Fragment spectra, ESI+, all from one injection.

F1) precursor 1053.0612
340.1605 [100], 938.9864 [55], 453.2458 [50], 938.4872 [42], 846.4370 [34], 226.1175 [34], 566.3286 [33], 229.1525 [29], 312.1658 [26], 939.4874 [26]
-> No formula scored well. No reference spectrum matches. Elutes at 4.9 min.

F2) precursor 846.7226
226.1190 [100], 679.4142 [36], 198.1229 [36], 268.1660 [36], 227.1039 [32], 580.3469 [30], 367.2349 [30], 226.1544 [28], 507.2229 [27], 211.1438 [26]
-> No formula scored well. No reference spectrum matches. Elutes at 4.6 min.

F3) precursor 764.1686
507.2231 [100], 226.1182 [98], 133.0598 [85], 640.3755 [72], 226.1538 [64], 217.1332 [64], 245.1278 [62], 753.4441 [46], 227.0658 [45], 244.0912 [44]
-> No formula scored well. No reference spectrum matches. Elutes at 4.2 min.

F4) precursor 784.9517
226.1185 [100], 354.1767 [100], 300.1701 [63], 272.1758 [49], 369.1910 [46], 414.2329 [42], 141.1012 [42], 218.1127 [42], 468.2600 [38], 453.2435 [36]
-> No formula scored well. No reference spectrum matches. Elutes at 4.0 min.

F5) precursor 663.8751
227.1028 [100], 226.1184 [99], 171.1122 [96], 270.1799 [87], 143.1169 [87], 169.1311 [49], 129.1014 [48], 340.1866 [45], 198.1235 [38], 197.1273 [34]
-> No formula scored well. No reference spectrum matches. Elutes at 3.7 min.

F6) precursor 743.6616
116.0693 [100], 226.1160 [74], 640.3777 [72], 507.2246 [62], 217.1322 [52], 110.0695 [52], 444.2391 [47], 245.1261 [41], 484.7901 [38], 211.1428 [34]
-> Small ions: 116.0693 C5H10NO2+. No formula scored well. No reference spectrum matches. Elutes at 4.6 min.

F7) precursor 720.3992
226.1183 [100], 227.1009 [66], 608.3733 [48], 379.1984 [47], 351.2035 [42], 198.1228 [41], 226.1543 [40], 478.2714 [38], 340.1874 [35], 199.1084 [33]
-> No formula scored well. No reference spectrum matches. Elutes at 3.7 min.

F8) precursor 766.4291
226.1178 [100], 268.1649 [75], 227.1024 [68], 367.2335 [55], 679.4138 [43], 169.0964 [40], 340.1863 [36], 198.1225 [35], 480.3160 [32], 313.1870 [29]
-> No formula scored well. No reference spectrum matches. Elutes at 3.8 min.

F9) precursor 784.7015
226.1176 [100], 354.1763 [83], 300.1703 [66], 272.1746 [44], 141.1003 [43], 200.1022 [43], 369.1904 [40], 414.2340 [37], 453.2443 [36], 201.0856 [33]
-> No formula scored well. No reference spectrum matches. Elutes at 4.0 min.

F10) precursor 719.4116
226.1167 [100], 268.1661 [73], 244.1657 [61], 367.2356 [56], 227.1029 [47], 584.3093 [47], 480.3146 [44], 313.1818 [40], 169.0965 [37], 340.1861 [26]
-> No formula scored well. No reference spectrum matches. Elutes at 4.1 min.

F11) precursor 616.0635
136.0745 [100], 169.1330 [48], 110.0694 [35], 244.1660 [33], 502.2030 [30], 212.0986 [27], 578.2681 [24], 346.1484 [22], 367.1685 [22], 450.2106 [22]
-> Small ions: 169.1330 C9H17N2O+. No formula scored well. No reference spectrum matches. Elutes at 3.6 min.

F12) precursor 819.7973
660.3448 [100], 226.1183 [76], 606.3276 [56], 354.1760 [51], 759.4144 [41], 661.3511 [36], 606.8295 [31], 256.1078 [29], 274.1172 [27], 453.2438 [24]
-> No formula scored well. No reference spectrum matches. Elutes at 3.9 min.

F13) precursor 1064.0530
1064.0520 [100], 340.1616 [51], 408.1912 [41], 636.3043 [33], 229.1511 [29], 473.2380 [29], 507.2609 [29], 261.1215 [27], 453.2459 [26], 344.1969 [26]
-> No formula scored well. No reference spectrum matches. Elutes at 4.9 min.

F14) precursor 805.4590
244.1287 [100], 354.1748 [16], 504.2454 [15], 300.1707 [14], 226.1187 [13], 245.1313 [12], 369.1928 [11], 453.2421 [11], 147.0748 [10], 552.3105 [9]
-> Small ions: 147.0748 C5H11N2O3+. No formula scored well. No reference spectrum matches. Elutes at 4.1 min.

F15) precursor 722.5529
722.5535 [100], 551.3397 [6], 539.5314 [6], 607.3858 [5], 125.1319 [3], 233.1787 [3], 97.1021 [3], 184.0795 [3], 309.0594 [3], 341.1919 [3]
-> Composition C40H77NNaO8+; not identified further. This ion alone may not settle the call. Elutes at 9.9 min.

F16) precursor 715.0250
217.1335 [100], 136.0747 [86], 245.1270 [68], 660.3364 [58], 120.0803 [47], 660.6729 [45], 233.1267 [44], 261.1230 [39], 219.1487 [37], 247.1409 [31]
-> Small ions: 120.0803 C8H10N+. Possible markers: 120.0803 (phenylalanine immonium). No formula scored well. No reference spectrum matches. Elutes at 4.9 min.

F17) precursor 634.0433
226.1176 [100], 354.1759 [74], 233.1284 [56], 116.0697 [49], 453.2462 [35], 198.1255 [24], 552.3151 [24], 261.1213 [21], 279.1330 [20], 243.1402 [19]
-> Small ions: 116.0697 C5H10NO2+. No formula scored well. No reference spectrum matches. Elutes at 3.9 min.

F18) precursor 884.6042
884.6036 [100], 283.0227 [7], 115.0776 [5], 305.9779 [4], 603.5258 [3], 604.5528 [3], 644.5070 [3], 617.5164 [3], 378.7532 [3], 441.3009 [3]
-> Probably Hex2Cer 34:1;O2, C46H87NO13, as [M+Na]+. This ion alone may not settle the call. Estimated probability 0.72. Elutes at 9.6 min.
Annotated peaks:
  603.5258: C37H72NaO4+
  884.6036: C46H87NNaO13+ precursor

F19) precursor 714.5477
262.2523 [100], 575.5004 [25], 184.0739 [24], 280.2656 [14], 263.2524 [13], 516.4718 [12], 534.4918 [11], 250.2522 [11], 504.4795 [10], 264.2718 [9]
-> Ion C40H76NO9+, likely [M+H]+ of C40H75NO9; structure open. Likely class: Sphingolipids. Estimated probability 0.90. Elutes at 9.3 min.
Annotated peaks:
  184.0739: C12H10NO+
  250.2522: C17H32N+
  262.2523: C18H32N+
  575.5004: C37H67O4+

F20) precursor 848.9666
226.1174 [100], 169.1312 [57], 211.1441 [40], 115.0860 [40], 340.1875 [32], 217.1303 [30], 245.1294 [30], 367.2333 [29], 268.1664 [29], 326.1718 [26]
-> Small ions: 115.0860 C5H11N2O+. No formula scored well. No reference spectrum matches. Elutes at 4.6 min.

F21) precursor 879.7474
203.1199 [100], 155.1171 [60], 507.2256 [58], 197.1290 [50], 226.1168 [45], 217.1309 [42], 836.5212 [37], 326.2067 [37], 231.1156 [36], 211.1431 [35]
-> No formula scored well. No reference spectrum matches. Elutes at 4.8 min.

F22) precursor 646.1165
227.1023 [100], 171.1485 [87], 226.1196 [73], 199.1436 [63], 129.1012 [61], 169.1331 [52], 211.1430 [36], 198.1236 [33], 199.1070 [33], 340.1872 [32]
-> Small ions: 171.1485 C9H19N2O+, 169.1331 C9H17N2O+. No formula scored well. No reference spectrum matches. Elutes at 3.6 min.

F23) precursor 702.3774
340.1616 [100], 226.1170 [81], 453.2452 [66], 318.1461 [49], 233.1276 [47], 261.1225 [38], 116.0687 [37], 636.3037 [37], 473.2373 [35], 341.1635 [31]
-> No formula scored well. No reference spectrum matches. Elutes at 4.9 min.

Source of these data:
Sample origin: Homo sapiens
MS platform: maXis
Clinical group: healthy
Extract: methanol-water (4:1)
Material: breast milk
Method: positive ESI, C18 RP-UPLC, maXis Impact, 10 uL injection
Tags: breast milk, GNPS, SEED CMI
MassIVE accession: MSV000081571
